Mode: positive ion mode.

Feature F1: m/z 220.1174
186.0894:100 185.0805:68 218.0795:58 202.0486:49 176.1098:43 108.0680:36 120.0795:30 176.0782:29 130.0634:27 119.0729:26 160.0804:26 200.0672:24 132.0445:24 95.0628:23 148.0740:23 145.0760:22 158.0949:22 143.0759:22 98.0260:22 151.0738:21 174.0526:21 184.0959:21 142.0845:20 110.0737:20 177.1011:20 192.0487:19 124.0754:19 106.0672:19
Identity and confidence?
Best ion formula, uncertain: C9H18NO5+. This scan alone may not settle the call. RT 0.7 min.

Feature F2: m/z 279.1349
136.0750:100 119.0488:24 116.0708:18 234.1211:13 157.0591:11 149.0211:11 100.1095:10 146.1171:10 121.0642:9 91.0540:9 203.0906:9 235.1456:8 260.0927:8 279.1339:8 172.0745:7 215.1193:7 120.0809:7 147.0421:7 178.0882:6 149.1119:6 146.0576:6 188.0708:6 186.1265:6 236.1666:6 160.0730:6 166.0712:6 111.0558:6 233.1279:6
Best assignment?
Likely formula C14H18N2O4 ([M+H]+, ion C14H19N2O4+). This scan alone may not settle the call. (p = 0.72). RT 0.7 min.
Peaks:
- 91.0540: C7H7+ loss of C7H12N2O4
- 111.0558: C5H7N2O+ loss of C9H12O3
- 116.0708: C5H10NO2+ loss of C9H9NO2
- 119.0488: C8H7O+ loss of C6H12N2O3
- 120.0809: C8H10N+ loss of C6H9NO4
- 121.0642: C8H9O+ loss of C6H10N2O3
- 136.0750: C8H10NO+ loss of C6H9NO3
- 172.0745: C11H10NO+ loss of C3H9NO3
- 186.1265: C13H16N+ loss of CH3NO4
- 188.0708: C11H10NO2+ loss of C3H9NO2
- 233.1279: C13H17N2O2+ loss of CH2O2
- 279.1339: precursor

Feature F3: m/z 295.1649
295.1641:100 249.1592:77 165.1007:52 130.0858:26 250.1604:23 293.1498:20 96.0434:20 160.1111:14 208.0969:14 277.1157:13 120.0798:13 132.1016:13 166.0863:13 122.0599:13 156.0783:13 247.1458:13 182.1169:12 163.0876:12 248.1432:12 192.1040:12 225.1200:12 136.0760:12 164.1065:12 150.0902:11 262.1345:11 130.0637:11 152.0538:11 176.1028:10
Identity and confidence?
Likely formula C15H22N2O4 ([M+H]+, ion C15H23N2O4+). (p = 0.72). RT 0.7 min.
Peaks:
- 96.0434: C5H6NO+ loss of C10H17NO3
- 120.0798: C8H10N+ loss of C7H13NO4
- 122.0599: C7H8NO+ loss of C8H15NO3
- 130.0858: C6H12NO2+ loss of C9H11NO2
- 132.1016: C6H14NO2+ loss of C9H9NO2
- 136.0760: C8H10NO+ loss of C7H13NO3
- 150.0902: C9H12NO+ loss of C6H11NO3
- 160.1111: C11H14N+ loss of C4H9NO4
- 164.1065: C10H14NO+ loss of C5H9NO3
- 166.0863: C9H12NO2+ loss of C6H11NO2
- 182.1169: C10H16NO2+ loss of C5H7NO2
- 208.0969: C11H14NO3+ loss of C4H9NO
- 249.1592: C14H21N2O2+ loss of CH2O2
- 295.1641: precursor

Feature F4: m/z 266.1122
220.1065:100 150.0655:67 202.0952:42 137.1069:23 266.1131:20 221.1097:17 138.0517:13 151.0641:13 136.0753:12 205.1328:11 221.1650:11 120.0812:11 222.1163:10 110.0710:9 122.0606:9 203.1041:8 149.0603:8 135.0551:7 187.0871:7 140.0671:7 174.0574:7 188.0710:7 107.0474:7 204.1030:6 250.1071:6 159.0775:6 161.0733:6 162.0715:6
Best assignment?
Precursor loses CH2O2 to 220.1065, CH2O2 + H2O to 202.0952. By mass alone: 137.1069 C8H13N2+, 136.0753 C8H10NO+, 110.0710 C5H8N3+. No formula scored well. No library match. RT 0.7 min.

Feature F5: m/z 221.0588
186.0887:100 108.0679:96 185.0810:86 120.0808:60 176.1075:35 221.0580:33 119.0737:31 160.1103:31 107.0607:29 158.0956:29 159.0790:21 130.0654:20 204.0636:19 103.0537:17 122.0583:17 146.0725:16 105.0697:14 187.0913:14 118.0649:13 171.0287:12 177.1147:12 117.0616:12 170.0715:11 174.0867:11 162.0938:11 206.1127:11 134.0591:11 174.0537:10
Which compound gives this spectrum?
Best ion formula, uncertain: C10H10ClN4+. (p = 0.55). RT 0.7 min.
Chance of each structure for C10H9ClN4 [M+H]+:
- 0.14 Cc1cc2cc3n(c2nn1)N=C(Cl)CC3
- 0.86 other
Peaks:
- 103.0537: C8H7+ loss of C2H3ClN4
- 105.0697: C8H9+ loss of C2HClN4
- 107.0607: C6H7N2+ loss of C4H3ClN2
- 108.0679: C6H8N2+•
- 118.0649: C8H8N+ loss of C2H2ClN3
- 120.0808: C8H10N+ loss of C2ClN3
- 122.0583: C5H6N4+•
- 130.0654: C9H8N+ loss of CH2ClN3
- 134.0591: C6H6N4+•
- 159.0790: C9H9N3+•
- 170.0715: C10H8N3+ loss of H2ClN
- 185.0810: C10H9N4+ loss of HCl
- 186.0887: C10H10N4+•
- 221.0580: precursor

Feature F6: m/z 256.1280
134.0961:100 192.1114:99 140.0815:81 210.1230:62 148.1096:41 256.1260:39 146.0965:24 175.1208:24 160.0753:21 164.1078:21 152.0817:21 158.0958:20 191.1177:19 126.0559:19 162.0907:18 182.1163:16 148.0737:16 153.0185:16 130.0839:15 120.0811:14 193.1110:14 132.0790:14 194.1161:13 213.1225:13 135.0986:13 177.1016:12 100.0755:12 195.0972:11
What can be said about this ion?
Precursor loses HNCO to 213.1225, CH2O2 to 210.1230, CH2O2 + H2O to 192.1114. By mass alone: 152.0817 C7H10N3O+, 140.0815 C6H10N3O+, 100.0755 C5H10NO+. No formula scored well. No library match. RT 0.8 min.

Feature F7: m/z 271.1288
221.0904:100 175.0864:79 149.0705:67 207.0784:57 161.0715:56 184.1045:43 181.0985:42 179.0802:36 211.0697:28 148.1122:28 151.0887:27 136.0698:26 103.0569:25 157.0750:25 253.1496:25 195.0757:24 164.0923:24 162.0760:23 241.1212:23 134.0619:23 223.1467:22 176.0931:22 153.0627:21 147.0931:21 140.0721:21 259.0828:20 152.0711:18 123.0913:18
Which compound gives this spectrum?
Best ion formula, uncertain: C12H19N2O5+. This ion alone may not settle the call. RT 0.8 min.

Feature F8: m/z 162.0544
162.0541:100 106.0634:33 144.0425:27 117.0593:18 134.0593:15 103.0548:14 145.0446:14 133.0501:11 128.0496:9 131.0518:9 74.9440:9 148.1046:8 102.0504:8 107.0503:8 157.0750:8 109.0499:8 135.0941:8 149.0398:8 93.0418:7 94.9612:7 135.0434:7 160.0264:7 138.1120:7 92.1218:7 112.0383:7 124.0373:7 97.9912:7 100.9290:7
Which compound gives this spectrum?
Best ion formula, uncertain: C9H8NO2+. This scan alone may not settle the call. RT 0.8 min.

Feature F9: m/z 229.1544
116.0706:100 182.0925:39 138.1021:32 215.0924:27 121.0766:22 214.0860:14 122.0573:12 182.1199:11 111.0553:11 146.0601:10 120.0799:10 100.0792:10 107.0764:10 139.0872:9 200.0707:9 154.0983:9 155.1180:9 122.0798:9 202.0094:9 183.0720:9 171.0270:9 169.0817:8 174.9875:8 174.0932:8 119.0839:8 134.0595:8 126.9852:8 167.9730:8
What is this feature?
Likely formula C11H20N2O3 ([M+H]+, ion C11H21N2O3+). This scan alone may not settle the call. (p = 0.75). RT 0.8 min.
Peaks:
- 111.0553: C5H7N2O+ loss of C6H14O2
- 116.0706: C5H10NO2+ loss of C6H11NO
- 120.0799: C8H10N+ loss of C3H11NO3
- 121.0766: C7H9N2+ loss of C4H12O3
- 134.0595: C8H8NO+ loss of C3H13NO2
- 139.0872: C7H11N2O+ loss of C4H10O2
- 155.1180: C8H15N2O+ loss of C3H6O2
- 182.0925: C10H14O3+•

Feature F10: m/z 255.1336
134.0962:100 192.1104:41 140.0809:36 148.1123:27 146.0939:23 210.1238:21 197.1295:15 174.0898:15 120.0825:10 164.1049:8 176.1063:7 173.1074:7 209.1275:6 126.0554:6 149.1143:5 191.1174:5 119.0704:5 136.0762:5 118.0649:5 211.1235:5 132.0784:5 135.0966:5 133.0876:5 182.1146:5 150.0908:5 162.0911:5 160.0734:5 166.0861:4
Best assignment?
Best ion formula, uncertain: C12H19N2O4+. This scan alone may not settle the call. (p = 0.76). RT 0.8 min.
Peaks:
- 118.0649: C8H8N+ loss of C4H11NO4
- 119.0704: C5H11O3+ loss of C7H8N2O
- 126.0554: C6H8NO2+ loss of C6H11NO2
- 134.0962: C9H12N+ loss of C3H7NO4
- 136.0762: C8H10NO+ loss of C4H9NO3
- 148.1123: C10H14N+ loss of C2H5NO4
- 150.0908: C9H12NO+ loss of C3H7NO3
- 162.0911: C10H12NO+ loss of C2H7NO3
- 166.0861: C9H12NO2+ loss of C3H7NO2
- 173.1074: C11H13N2+ loss of CH6O4
- 176.1063: C11H14NO+ loss of CH5NO3
- 191.1174: C11H15N2O+ loss of CH2O2 + H2O
- 209.1275: C11H17N2O2+ loss of CH2O2

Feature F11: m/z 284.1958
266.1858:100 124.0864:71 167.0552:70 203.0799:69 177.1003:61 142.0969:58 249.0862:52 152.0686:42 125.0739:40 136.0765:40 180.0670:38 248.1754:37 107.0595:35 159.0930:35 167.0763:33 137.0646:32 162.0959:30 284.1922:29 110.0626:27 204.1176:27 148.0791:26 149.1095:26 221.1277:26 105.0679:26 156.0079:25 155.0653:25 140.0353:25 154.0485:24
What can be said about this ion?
Precursor loses H2O to 266.1858, 2 H2O to 248.1754. By mass alone: 142.0969 C6H12N3O+, 124.0864 C6H10N3+. No formula scored well. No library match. RT 0.8 min.

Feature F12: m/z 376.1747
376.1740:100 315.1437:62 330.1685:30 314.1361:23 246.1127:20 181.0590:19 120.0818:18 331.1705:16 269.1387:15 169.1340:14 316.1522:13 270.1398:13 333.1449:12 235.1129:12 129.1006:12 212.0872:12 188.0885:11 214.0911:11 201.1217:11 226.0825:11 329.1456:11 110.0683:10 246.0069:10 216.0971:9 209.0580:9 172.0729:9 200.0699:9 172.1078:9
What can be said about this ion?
Precursor loses CH2O2 to 330.1685, C2H4O2 to 316.1522. By mass alone: 172.1078 C7H14N3O2+. No formula scored well. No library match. RT 0.8 min.

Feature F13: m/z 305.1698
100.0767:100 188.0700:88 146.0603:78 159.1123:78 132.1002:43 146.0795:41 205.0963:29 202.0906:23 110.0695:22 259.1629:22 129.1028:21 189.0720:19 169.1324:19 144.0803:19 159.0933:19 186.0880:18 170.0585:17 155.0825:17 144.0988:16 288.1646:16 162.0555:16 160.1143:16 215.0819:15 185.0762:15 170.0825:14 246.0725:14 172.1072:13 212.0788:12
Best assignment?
Precursor loses CH2O2 to 259.1629, C6H10O4 to 159.1123. By mass alone: 172.1072 C7H14N3O2+, 159.1123 C7H15N2O2+. No formula scored well. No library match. RT 0.9 min.

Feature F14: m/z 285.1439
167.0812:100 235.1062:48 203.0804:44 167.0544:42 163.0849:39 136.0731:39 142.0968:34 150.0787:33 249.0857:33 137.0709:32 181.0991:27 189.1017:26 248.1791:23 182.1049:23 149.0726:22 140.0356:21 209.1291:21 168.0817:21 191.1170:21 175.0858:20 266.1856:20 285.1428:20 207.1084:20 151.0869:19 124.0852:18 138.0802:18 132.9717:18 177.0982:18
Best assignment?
By mass alone: 167.0812 C8H11N2O2+, 142.0968 C6H12N3O+, 137.0709 C7H9N2O+. No formula scored well. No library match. RT 0.9 min.

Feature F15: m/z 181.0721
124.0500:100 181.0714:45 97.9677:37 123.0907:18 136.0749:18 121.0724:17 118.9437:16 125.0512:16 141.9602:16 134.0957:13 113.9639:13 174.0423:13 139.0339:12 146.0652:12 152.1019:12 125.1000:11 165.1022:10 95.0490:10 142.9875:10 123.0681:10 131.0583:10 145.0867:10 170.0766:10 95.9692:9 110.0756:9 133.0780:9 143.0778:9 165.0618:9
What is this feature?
Likely formula C7H8N4O2 ([M+H]+, ion C7H9N4O2+). Some main peaks are unassigned, so the spectrum may be mixed. RT 0.9 min.

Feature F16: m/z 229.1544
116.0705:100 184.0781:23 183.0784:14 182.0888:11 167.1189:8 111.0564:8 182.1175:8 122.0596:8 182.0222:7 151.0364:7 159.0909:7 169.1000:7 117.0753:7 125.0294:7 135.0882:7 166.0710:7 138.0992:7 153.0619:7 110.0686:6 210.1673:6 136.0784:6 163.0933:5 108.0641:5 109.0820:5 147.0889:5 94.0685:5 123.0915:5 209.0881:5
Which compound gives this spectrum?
Best ion formula, uncertain: C11H21N2O3+. (p = 0.60). RT 1.0 min.
Peaks:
- 116.0705: C5H10NO2+ loss of C6H11NO
- 122.0596: C7H8NO+ loss of C4H13NO2
- 123.0915: C7H11N2+ loss of C4H10O3
- 159.0909: C10H11N2+ loss of CH10O3
- 182.1175: C10H16NO2+ loss of CH5NO

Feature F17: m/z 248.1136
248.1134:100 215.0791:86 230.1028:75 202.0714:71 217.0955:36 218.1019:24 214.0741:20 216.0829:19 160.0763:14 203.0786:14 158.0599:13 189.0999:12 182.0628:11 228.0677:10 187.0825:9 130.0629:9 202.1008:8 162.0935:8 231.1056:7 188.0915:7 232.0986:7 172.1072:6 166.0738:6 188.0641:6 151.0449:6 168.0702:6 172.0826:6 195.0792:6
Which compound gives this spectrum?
Precursor loses H2O to 230.1028, CH2O to 218.1019, C2H6O to 202.0714. By mass alone: 172.1072 C7H14N3O2+. Ranked ion formulas (unconfirmed): C11H22NOS2+ (score 0.22, explains 47%); C11H14N5O2+ (score 0.10, explains 46%). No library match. RT 1.0 min.

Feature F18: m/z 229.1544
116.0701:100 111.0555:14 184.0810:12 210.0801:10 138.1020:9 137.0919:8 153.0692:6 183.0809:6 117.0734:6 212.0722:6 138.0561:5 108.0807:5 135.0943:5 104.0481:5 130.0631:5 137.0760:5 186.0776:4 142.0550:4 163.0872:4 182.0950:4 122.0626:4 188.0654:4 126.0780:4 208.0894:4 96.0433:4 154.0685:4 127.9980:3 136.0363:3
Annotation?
Likely formula C11H20N2O3 ([M+H]+, ion C11H21N2O3+). (p = 0.80). RT 1.0 min.
Peaks:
- 108.0807: C7H10N+ loss of C4H11NO3
- 111.0555: C5H7N2O+ loss of C6H14O2
- 116.0701: C5H10NO2+ loss of C6H11NO
- 137.0919: C4H13N2O3+ loss of C7H8

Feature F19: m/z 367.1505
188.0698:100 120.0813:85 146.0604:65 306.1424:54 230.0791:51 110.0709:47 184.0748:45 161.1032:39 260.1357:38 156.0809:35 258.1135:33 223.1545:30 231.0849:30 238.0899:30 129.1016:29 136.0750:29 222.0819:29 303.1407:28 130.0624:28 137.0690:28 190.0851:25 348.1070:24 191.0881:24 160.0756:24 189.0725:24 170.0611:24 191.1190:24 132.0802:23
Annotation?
Precursor loses C6H8O6 to 191.1190. By mass alone: 156.0809 C11H10N+, 136.0750 C8H10NO+, 132.0802 C9H10N+, 129.1016 C6H13N2O+, 110.0709 C5H8N3+. Often a marker: 136.0750 (tyrosine immonium), 110.0709 (histidine immonium); isomers are possible. No formula scored well. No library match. RT 1.0 min.

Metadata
The study covers: Homo sapiens, Rattus norvegicus
Instrument: maXis
Preparation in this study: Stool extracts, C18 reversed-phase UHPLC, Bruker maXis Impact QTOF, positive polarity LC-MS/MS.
Material: stool
Method: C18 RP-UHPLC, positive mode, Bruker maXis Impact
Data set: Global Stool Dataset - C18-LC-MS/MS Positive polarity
